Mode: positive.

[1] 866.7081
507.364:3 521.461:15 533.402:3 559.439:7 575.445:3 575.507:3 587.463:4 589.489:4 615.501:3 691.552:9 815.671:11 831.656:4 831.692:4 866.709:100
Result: Ion formula probably C48H98N3NaO6P+. Another ion of the same compound would help confirm this. Retention 7.9 min.
Fragment ions: 533.402 C29H58O6P+ | 691.552 C39H77N2NaO4P+ | 866.709 C48H98N3NaO6P+ (precursor)

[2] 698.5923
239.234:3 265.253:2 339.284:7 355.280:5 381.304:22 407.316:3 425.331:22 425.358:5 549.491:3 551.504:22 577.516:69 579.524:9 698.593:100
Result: Ion formula probably C41H80NO7+. Retention 7.9 min.
Fragment ions: 381.304 C26H39NO+• | 549.491 C35H65O4+ | 551.504 C35H67O4+ | 577.516 C37H69O4+ | 698.593 C41H80NO7+ (precursor)

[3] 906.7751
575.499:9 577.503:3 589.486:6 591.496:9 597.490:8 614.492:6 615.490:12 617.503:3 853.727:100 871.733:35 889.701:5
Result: Ion formula probably C55H104NO8+. Retention 7.9 min.
Fragment ions: 589.486 C37H65O5+ | 591.496 C37H67O5+ | 853.727 C55H97O6+

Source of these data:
Run type: pooled QC
Method: positive ion mode
Study: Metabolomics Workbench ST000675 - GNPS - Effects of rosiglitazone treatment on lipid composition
